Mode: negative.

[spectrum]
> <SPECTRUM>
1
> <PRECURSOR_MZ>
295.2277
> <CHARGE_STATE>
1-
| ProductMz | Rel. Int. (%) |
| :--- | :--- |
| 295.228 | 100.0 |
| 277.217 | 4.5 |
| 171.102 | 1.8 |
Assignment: Likely formula C18H32O3 ([M-H]-, ion C18H31O3-). Likely class: Fatty Acyls. Confidence 0.84. It comes off at 0.7 min. Energy setting: 30.
Annotated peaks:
- 295.228 precursor
- 277.217 C18H29O2- (H2O lost)
- 171.102 C9H15O3-

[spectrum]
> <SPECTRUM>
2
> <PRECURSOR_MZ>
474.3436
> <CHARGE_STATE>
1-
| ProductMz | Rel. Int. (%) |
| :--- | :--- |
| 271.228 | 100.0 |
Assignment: Tentative composition C25H48NO7-. A better scan would help confirm this. Confidence 0.71. It comes off at 0.7 min. Energy setting: 30.
Annotated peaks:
- 271.228 C16H31O3-

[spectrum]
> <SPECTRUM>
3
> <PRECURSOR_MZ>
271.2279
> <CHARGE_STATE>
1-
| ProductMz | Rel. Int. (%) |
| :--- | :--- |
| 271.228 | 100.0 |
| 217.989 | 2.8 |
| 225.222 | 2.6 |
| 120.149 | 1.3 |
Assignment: Tentative composition C16H31O3-. It comes off at 0.7 min. Energy setting: 30.

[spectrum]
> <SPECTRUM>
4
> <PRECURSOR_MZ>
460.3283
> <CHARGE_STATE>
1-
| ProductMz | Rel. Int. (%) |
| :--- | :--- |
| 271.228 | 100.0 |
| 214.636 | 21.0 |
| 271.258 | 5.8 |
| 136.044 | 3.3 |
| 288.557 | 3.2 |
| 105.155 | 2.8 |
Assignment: Probably CAR 16:0;O, C23H45NO5, as [M+HCOO]-. Confidence 0.78. It comes off at 0.7 min. Energy setting: 30.
Annotated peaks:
- 271.228 C16H31O3-

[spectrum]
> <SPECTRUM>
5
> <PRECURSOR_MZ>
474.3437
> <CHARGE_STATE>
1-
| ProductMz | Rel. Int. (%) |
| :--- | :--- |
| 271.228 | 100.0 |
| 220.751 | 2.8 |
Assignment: Tentative composition C25H48NO7-. This ion alone may not settle the call. Confidence 0.81. It comes off at 0.8 min. Energy setting: 30.
Annotated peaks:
- 271.228 C16H31O3-

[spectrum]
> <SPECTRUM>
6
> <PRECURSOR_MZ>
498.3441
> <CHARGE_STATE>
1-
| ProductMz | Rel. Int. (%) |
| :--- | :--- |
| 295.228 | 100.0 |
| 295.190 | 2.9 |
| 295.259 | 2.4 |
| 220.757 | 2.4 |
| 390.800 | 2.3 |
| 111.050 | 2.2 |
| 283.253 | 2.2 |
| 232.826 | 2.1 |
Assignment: Tentative composition C27H48NO7-. Confidence 0.87. It comes off at 0.8 min. Energy setting: 30.
Annotated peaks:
- 295.228 C18H31O3-

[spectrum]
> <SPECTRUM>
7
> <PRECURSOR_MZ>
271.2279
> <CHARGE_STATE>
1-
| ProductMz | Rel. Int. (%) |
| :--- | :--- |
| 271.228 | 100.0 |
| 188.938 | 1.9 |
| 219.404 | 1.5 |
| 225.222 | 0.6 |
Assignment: The ion is C16H31O3-. A better scan would help confirm this. It comes off at 0.9 min. Energy setting: 30.

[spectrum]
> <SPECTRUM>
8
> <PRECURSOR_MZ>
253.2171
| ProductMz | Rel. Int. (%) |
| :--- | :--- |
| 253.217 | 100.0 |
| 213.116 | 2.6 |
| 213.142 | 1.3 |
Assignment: Tentative composition C16H29O2-. May be an in-source fragment. It comes off at 1.0 min. Energy setting: 30.

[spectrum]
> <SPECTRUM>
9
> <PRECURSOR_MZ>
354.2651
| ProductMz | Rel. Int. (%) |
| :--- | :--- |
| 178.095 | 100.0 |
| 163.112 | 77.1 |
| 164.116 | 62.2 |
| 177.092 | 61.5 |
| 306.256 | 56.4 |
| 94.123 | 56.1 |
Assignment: Tentative composition C20H36NO4-. This ion alone may not settle the call. It comes off at 1.0 min. Energy setting: 30.

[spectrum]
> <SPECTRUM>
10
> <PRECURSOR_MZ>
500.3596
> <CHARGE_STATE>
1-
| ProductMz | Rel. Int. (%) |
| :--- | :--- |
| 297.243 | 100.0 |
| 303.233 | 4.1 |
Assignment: Tentative composition C27H50NO7-. Likely class: Fatty Acyls. Confidence 0.72. It comes off at 1.0 min. Energy setting: 30.
Annotated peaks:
- 297.243 C18H33O3-

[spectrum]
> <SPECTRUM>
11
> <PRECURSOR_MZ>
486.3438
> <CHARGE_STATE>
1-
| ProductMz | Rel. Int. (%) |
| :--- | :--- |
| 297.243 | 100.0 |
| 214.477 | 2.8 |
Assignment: Tentative composition C26H48NO7-. A better scan would help confirm this. Confidence 0.79. It comes off at 1.0 min. Energy setting: 30.
Annotated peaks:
- 297.243 C18H33O3-

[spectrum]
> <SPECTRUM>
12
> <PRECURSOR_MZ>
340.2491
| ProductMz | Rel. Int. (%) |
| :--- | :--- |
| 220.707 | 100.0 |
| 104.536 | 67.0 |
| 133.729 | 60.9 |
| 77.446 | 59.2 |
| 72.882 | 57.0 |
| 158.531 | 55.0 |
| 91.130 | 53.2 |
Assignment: Tentative composition C19H34NO4-. This ion alone may not settle the call. It comes off at 1.0 min. Energy setting: 30.

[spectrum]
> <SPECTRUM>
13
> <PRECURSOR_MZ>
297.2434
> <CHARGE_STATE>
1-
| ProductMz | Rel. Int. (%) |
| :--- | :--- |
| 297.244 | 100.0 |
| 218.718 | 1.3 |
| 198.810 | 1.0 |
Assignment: Tentative composition C18H33O3-. May be an in-source fragment. It comes off at 1.1 min. Energy setting: 30.

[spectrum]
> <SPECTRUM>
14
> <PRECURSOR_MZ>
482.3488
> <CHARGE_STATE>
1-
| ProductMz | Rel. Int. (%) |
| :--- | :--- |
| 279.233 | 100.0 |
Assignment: Tentative composition C27H48NO6-. This ion alone may not settle the call. Confidence 0.70. It comes off at 1.1 min. Energy setting: 30.
Annotated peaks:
- 279.233 C18H31O2-

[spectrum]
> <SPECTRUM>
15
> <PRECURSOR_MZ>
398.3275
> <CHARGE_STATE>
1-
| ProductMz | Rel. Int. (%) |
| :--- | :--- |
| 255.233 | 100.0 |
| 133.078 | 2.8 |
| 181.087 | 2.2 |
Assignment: Likely formula C23H45NO4 ([M-H]-, ion C23H44NO4-). Confidence 0.75. It comes off at 1.3 min. Energy setting: 30.
Annotated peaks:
- 255.233 C16H31O2-

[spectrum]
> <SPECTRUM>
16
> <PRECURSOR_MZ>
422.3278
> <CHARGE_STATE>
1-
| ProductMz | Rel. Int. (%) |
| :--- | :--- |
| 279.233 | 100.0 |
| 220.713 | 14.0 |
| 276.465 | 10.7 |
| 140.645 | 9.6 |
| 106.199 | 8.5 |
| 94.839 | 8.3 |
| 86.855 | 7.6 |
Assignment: Likely formula C25H45NO4 ([M-H]-, ion C25H44NO4-). Likely class: Fatty Acyls. A better scan would help confirm this. Confidence 0.77. It comes off at 1.3 min. Energy setting: 30.
Annotated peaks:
- 279.233 C18H31O2-

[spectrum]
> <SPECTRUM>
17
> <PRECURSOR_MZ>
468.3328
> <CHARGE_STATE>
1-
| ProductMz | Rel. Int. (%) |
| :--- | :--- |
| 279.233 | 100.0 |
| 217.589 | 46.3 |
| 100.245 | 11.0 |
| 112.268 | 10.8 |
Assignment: Tentative composition C26H46NO6-. This ion alone may not settle the call. Confidence 0.75. It comes off at 1.3 min. Energy setting: 30.
Annotated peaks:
- 279.233 C18H31O2-

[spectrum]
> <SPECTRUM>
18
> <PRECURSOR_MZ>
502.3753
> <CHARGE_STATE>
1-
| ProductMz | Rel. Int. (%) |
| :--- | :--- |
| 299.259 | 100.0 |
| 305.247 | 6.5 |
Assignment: Tentative composition C27H52NO7-. This ion alone may not settle the call. Confidence 0.76. It comes off at 1.3 min. Energy setting: 30.
Annotated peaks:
- 299.259 C18H35O3-

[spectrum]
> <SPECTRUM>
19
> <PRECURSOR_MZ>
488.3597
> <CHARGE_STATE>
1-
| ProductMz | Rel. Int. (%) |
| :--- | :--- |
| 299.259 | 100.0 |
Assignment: Probably CAR 18:0;O, C25H49NO5, as [M+HCOO]-. Confidence 0.81. It comes off at 1.4 min. Energy setting: 30.
Annotated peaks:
- 299.259 C18H35O3-

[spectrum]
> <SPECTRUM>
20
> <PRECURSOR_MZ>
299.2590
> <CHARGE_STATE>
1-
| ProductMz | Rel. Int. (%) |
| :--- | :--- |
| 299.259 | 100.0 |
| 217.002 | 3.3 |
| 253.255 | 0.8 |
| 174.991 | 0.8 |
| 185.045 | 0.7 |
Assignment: Tentative composition C18H35O3-. May be an in-source fragment. It comes off at 1.4 min. Energy setting: 30.

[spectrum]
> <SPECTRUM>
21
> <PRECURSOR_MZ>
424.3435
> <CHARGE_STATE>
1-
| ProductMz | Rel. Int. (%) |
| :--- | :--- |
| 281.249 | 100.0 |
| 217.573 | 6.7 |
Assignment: The ion is C25H46NO4-. This ion alone may not settle the call. Confidence 0.91. It comes off at 1.4 min. Energy setting: 30.
Annotated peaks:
- 281.249 C18H33O2-

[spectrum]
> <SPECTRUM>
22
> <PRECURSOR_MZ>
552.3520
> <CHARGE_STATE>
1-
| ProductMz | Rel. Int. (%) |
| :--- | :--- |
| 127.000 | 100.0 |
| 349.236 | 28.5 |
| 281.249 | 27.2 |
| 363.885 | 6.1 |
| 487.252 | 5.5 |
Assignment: Tentative composition C28H51NNaO8-. This ion alone may not settle the call. It comes off at 1.4 min. Energy setting: 30.

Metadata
Species: Homo sapiens
Instrument: Thermo Q Exactive HF hybrid Orbitrap
Treatment: fatty acid supplementation
Method: reversed phase C18, negative mode
Genotype: HADHA knockout
Mass range: lowmz
Time: 6 days
Material: iPSC-derived cardiomyocytes
Study: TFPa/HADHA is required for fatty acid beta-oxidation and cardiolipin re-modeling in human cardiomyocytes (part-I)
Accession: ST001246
